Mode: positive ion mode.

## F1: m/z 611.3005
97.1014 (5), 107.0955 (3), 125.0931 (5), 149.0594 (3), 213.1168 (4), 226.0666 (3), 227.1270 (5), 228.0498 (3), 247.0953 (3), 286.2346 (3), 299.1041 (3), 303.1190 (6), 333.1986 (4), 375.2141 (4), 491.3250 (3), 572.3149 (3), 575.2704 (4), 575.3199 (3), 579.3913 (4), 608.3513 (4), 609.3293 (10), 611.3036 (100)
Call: The ion is C29H48NaO12+. Class: Glycerolipids. This ion alone may not settle the call. Estimated probability 0.97. Retention time: 301 s.
Peak formulas, by exact mass: m/z 97.1014 C7H13+ | m/z 125.0931 C6H14NaO+ | m/z 149.0594 C9H9O2+ | m/z 227.1270 C12H19O4+ | m/z 333.1986 C18H30NaO4+ | m/z 611.3036 C29H48NaO12+ (precursor)

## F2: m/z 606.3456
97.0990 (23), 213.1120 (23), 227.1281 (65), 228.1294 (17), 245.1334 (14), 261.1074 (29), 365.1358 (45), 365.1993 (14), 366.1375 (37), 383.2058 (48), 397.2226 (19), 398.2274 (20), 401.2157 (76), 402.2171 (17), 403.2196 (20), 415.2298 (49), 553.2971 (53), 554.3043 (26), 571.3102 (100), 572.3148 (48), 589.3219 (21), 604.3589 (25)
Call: Tentative composition C29H52NO12+. Estimated probability 0.82. Retention time: 301 s.
Peak formulas, by exact mass: m/z 97.0990 C7H13+ | m/z 213.1120 C11H17O4+ | m/z 227.1281 C12H19O4+ | m/z 245.1334 C19H17+ | m/z 366.1375 C14H24NO10+ | m/z 383.2058 C20H31O7+ | m/z 397.2226 C21H33O7+ | m/z 401.2157 C20H33O8+ | m/z 415.2298 C21H35O8+ (C8H17NO4 lost) | m/z 553.2971 C29H45O10+ (2 H2O + NH3 lost) | m/z 571.3102 C29H47O11+ (H2O + NH3 lost) | m/z 589.3219 C29H49O12+ (NH3 lost)

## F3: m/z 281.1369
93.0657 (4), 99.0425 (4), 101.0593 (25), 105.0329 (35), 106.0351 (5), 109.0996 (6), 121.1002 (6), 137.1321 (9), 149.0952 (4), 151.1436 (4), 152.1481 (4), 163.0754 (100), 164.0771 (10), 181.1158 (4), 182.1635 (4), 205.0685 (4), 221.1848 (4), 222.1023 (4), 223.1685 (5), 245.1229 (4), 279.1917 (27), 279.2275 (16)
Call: Ion C15H21O5+, likely [M+H]+ of C15H20O5; structure open. Estimated probability 0.71. Retention time: 303 s.
Peak formulas, by exact mass: m/z 101.0593 C5H9O2+ (C10H12O3 lost) | m/z 105.0329 C7H5O+ (C8H16O4 lost) | m/z 109.0996 C8H13+ (C7H8O5 lost) | m/z 121.1002 C9H13+ (C6H8O5 lost) | m/z 137.1321 C10H17+ (C5H4O5 lost) | m/z 149.0952 C10H13O+ (C5H8O4 lost) | m/z 163.0754 C10H11O2+ (C5H10O3 lost)

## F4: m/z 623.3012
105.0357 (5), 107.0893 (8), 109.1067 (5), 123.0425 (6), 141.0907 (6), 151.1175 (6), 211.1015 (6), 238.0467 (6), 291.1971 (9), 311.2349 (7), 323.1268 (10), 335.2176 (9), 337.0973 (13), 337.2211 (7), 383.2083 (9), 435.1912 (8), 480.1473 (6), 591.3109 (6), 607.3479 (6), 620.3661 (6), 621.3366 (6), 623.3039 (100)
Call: [M+Na]+ of C30H48O12; best candidate, uncertain: (AA-BD)3 cyclic, O=C1CCCCC(=O)OCCCCOC(=O)CCCCC(=O)OCCCCOC(=O)CCCCC(=O)OCCCCO1. This ion alone may not settle the call. Estimated probability 0.50. Retention time: 304 s.
Peak formulas, by exact mass: m/z 141.0907 C8H13O2+ | m/z 291.1971 C18H27O3+ | m/z 337.2211 C16H33O7+ | m/z 383.2083 C20H31O7+ | m/z 623.3039 C30H48NaO12+ (precursor)

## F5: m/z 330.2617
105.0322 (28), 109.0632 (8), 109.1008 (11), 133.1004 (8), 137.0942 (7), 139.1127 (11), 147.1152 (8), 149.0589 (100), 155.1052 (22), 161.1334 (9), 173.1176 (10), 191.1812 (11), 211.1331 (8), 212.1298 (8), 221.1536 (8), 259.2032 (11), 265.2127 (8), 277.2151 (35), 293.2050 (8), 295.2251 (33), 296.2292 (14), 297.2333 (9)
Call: Tentative composition C18H36NO4+. A better scan would help confirm this. Estimated probability 0.60. Retention time: 305 s.
Peak formulas, by exact mass: m/z 105.0322 C7H5O+ | m/z 109.0632 C7H9O+ | m/z 109.1008 C8H13+ | m/z 133.1004 C10H13+ (C8H23NO4 lost) | m/z 137.0942 C9H13O+ (C9H23NO3 lost) | m/z 139.1127 C9H15O+ (C9H21NO3 lost) | m/z 147.1152 C11H15+ (C7H21NO4 lost) | m/z 149.0589 C9H9O2+ (C9H27NO2 lost) | m/z 155.1052 C9H15O2+ (C9H21NO2 lost) | m/z 161.1334 C12H17+ (C6H19NO4 lost) | m/z 173.1176 C9H17O3+ (C9H19NO lost) | m/z 259.2032 C18H27O+ (H9NO3 lost) | m/z 265.2127 C17H29O2+ (CH7NO2 lost) | m/z 277.2151 C18H29O2+ (2 H2O + NH3 lost) | m/z 295.2251 C18H31O3+ (H2O + NH3 lost)

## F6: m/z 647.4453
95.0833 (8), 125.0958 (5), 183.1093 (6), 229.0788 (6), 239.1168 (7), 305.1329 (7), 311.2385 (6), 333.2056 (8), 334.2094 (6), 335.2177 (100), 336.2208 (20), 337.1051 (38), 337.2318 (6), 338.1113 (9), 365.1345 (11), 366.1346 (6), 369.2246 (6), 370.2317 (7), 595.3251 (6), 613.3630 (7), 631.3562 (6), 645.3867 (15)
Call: Tentative composition C36H64NaO8+. A better scan would help confirm this. Estimated probability 0.76. Retention time: 305 s.
Peak formulas, by exact mass: m/z 125.0958 C8H13O+ | m/z 311.2385 C22H31O+

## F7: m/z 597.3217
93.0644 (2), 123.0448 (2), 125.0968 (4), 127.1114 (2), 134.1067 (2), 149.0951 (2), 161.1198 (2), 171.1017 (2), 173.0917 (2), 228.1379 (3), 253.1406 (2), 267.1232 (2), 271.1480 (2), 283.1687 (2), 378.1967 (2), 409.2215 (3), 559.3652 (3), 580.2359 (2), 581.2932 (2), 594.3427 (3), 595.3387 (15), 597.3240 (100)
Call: The ion is C29H50NaO11+. This ion alone may not settle the call. Estimated probability 0.90. Retention time: 306 s.
Peak formulas, by exact mass: m/z 123.0448 C7H7O2+ | m/z 125.0968 C8H13O+ | m/z 127.1114 C8H15O+ | m/z 149.0951 C10H13O+ | m/z 171.1017 C9H15O3+ | m/z 173.0917 C10H14NaO+ | m/z 267.1232 C14H19O5+ | m/z 283.1687 C19H23O2+ | m/z 581.2932 C28H46NaO11+ (CH4 lost) | m/z 597.3240 C29H50NaO11+ (precursor)

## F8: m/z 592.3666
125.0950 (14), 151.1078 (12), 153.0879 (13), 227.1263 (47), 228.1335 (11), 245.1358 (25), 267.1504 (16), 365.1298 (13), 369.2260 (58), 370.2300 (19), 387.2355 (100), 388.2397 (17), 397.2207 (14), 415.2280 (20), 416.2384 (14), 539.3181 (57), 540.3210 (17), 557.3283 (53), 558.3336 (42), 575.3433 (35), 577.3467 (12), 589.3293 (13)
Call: Tentative composition C29H54NO11+. Retention time: 306 s.
Peak formulas, by exact mass: m/z 125.0950 C8H13O+ | m/z 227.1263 C12H19O4+ | m/z 245.1358 C12H21O5+ | m/z 369.2260 C20H33O6+ | m/z 387.2355 C20H35O7+ | m/z 415.2280 C21H35O8+ (C8H19NO3 lost) | m/z 539.3181 C29H47O9+ (2 H2O + NH3 lost) | m/z 557.3283 C29H49O10+ (H2O + NH3 lost) | m/z 575.3433 C29H51O11+ (NH3 lost)

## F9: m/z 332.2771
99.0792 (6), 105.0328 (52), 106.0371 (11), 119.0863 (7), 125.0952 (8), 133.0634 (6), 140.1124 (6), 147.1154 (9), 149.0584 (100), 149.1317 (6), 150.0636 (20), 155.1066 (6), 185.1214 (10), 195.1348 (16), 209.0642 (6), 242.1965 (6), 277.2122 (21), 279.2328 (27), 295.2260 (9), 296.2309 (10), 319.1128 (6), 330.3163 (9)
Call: Tentative composition C18H38NO4+. A better scan would help confirm this. Retention time: 309 s.

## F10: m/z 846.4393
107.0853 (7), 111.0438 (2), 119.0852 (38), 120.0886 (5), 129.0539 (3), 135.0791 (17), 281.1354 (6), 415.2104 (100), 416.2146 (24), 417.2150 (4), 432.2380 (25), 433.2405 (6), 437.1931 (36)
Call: Tentative composition C48H64NO12+. This ion alone may not settle the call. Estimated probability 0.73. Retention time: 311 s.
Peak formulas, by exact mass: m/z 107.0853 C8H11+ | m/z 119.0852 C9H11+ | m/z 135.0791 C9H11O+ | m/z 281.1354 C15H21O5+ | m/z 437.1931 C26H29O6+

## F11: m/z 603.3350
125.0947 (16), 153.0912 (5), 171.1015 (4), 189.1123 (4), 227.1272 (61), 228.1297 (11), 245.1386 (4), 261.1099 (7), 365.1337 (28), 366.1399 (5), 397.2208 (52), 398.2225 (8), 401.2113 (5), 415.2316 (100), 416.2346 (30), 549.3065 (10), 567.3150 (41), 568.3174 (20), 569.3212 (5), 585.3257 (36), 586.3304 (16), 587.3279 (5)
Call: Tentative composition C30H51O12+. Retention time: 312 s.
Peak formulas, by exact mass: m/z 125.0947 C8H13O+ | m/z 153.0912 C9H13O2+ | m/z 171.1015 C9H15O3+ | m/z 189.1123 C9H17O4+ | m/z 227.1272 C12H19O4+ | m/z 245.1386 C12H21O5+ | m/z 261.1099 C15H17O4+ | m/z 397.2208 C21H33O7+ | m/z 401.2113 C20H33O8+ | m/z 415.2316 C21H35O8+ (C9H16O4 lost) | m/z 549.3065 C30H45O9+ (3 H2O lost) | m/z 567.3150 C30H47O10+ (2 H2O lost) | m/z 585.3257 C30H49O11+ (H2O lost)

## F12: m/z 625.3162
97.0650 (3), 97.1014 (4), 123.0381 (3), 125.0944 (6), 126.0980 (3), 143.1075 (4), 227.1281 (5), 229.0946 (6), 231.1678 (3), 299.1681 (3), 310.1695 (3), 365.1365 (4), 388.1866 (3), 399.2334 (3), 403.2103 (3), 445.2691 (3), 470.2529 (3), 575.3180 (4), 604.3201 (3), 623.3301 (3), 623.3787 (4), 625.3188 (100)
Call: Tentative composition C30H50NaO12+. Retention time: 312 s.
Peak formulas, by exact mass: m/z 97.0650 C6H9O+ | m/z 97.1014 C7H13+ | m/z 143.1075 C8H15O2+ | m/z 227.1281 C12H19O4+ | m/z 299.1681 C12H27O8+ | m/z 365.1365 C13H26NaO10+ | m/z 403.2103 C21H32NaO6+ | m/z 625.3188 C30H50NaO12+ (precursor)

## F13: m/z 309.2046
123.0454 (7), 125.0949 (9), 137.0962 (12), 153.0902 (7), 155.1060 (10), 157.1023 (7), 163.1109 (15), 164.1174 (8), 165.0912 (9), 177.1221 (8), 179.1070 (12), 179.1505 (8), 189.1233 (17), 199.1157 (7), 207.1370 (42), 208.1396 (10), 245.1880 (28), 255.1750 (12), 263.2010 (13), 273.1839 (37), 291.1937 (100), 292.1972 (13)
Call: Tentative composition C18H29O4+. Estimated probability 0.86. Retention time: 313 s.
Peak formulas, by exact mass: m/z 125.0949 C8H13O+ (C10H16O3 lost) | m/z 137.0962 C9H13O+ (C9H16O3 lost) | m/z 153.0902 C9H13O2+ (C9H16O2 lost) | m/z 155.1060 C9H15O2+ (C9H14O2 lost) | m/z 163.1109 C11H15O+ (C7H14O3 lost) | m/z 165.0912 C10H13O2+ (C8H16O2 lost) | m/z 179.1070 C11H15O2+ (C7H14O2 lost) | m/z 207.1370 C13H19O2+ (C5H10O2 lost) | m/z 245.1880 C17H25O+ (CH2O2 + H2O lost) | m/z 255.1750 C18H23O+ (3 H2O lost) | m/z 263.2010 C17H27O2+ (CH2O2 lost) | m/z 273.1839 C18H25O2+ (2 H2O lost) | m/z 291.1937 C18H27O3+ (H2O lost)

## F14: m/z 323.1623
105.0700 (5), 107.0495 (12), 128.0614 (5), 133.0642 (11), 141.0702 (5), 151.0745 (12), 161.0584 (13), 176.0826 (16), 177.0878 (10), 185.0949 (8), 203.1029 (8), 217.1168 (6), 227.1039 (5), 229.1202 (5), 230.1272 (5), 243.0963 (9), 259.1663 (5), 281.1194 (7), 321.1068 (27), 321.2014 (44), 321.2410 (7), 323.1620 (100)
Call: Tentative composition C21H23O3+. A better scan would help confirm this. Retention time: 314 s.

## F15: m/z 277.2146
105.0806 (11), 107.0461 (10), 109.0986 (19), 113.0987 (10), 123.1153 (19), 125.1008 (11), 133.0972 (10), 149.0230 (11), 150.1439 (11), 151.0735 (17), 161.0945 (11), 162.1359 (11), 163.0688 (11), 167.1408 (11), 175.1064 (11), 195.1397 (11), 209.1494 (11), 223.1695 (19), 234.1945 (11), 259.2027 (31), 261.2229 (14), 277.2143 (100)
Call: Tentative composition C18H29O2+. This ion alone may not settle the call. Retention time: 314 s.

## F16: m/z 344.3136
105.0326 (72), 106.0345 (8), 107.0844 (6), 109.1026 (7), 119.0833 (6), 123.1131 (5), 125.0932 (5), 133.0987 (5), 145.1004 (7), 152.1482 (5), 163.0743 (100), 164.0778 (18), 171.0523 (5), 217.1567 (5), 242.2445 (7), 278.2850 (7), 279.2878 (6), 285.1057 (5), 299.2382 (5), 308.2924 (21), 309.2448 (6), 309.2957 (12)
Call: Tentative composition C20H42NO3+. A better scan would help confirm this. Retention time: 314 s.

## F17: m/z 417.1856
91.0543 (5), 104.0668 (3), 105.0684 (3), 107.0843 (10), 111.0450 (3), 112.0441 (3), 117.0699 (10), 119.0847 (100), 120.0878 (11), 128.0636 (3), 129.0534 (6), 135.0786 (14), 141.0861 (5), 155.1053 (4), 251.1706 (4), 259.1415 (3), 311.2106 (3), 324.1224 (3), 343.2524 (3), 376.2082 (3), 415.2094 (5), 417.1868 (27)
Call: Tentative composition C21H30NaO7+. Estimated probability 0.57. Retention time: 316 s.
Peak formulas, by exact mass: m/z 91.0543 C7H7+ | m/z 117.0699 C9H9+ | m/z 119.0847 C9H11+ | m/z 141.0861 C6H14NaO2+ | m/z 417.1868 C21H30NaO7+ (precursor)

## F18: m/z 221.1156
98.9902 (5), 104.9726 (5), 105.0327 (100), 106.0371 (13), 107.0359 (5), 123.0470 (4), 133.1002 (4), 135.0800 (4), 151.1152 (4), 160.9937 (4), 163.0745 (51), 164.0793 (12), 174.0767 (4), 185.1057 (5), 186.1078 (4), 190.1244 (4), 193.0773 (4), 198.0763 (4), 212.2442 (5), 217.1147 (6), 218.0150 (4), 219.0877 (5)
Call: Ion C13H17O3+, likely [M+H]+ of C13H16O3; structure open. Class: Benzene and substituted derivatives. Estimated probability 0.75. Retention time: 316 s.
Peak formulas, by exact mass: m/z 105.0327 C7H5O+ (C6H12O2 lost) | m/z 133.1002 C10H13+ (C3H4O3 lost) | m/z 135.0800 C9H11O+ (C4H6O2 lost) | m/z 163.0745 C10H11O2+ (C3H6O lost)

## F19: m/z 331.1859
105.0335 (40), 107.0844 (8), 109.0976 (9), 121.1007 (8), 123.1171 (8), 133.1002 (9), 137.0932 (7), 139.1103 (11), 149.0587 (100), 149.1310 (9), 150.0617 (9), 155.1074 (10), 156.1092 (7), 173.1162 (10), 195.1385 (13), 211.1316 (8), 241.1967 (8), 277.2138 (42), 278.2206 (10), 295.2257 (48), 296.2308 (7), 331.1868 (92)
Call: A weak lead: FA 18:4;O2, C18H28O4, [M+Na]+. This ion alone may not settle the call. Estimated probability 0.63. Retention time: 319 s.
Peak formulas, by exact mass: m/z 105.0335 C7H5O+ | m/z 121.1007 C9H13+ | m/z 123.1171 C9H15+ | m/z 133.1002 C10H13+ (C8H15NaO4 lost) | m/z 137.0932 C7H14NaO+ (C11H14O3 lost) | m/z 149.0587 C9H9O2+ (C9H19NaO2 lost) | m/z 155.1074 C9H15O2+ (C9H13NaO2 lost) | m/z 173.1162 C9H17O3+ (C9H11NaO lost) | m/z 195.1385 C12H19O2+ (C6H9NaO2 lost) | m/z 331.1868 C18H28NaO4+ (precursor)

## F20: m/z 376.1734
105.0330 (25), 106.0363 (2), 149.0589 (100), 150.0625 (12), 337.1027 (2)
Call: Likely Triethylene glycol dibenzoate, O=C(OCCOCCOCCOC(=O)c1ccccc1)c1ccccc1 (C20H22O6, [M+NH4]+). Class: Benzene and substituted derivatives. A better scan would help confirm this. Estimated probability 0.83. Retention time: 325 s.
Peak formulas, by exact mass: m/z 105.0330 C7H5O+ benzoyl | m/z 149.0589 C9H9O2+ (*CCOC(=O)c1ccccc1)
Candidates for C20H22O6 [M+NH4]+, with the chance of each: Triethylene glycol dibenzoate, O=C(OCCOCCOCCOC(=O)c1ccccc1)c1ccccc1 83% | other 17%

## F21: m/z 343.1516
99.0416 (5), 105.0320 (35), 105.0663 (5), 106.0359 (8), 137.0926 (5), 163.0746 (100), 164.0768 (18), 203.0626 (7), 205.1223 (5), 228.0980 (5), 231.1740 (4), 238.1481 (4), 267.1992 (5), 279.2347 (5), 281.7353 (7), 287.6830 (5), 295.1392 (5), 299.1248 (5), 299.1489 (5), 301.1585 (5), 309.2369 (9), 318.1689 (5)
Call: [M+H]+ of C20H22O5; best candidate, uncertain: Di(propylene glycol) dibenzoate, CC(COCC(C)OC(=O)c1ccccc1)OC(=O)c1ccccc1. Estimated probability 0.52. Retention time: 326 s.
Peak formulas, by exact mass: m/z 99.0416 C5H7O2+ | m/z 105.0320 C7H5O+ | m/z 163.0746 C10H11O2+ (C10H12O3 lost) | m/z 205.1223 C13H17O2+ (C7H6O3 lost) | m/z 299.1248 C18H19O4+ (C2H4O lost)
Candidates for C20H22O5 [M+H]+, with the chance of each: Di(propylene glycol) dibenzoate, CC(COCC(C)OC(=O)c1ccccc1)OC(=O)c1ccccc1 52% | 2-(2-benzoyloxypropoxy)propyl benzoate, CC(COC(=O)c1ccccc1)OCC(C)OC(=O)c1ccccc1 8% | 3-(3-benzoyloxypropoxy)propyl benzoate, O=C(OCCCOCCCOC(=O)c1ccccc1)c1ccccc1 5% | other 35%

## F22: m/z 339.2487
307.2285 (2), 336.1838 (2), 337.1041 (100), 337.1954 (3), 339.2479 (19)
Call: Tentative composition C18H36NaO4+. A better scan would help confirm this. Some main peaks are unassigned, so the spectrum may be mixed. Retention time: 328 s.

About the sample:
Organism or sample type: Homo sapiens
MS platform: maXis
Run details: material: skin swab
Data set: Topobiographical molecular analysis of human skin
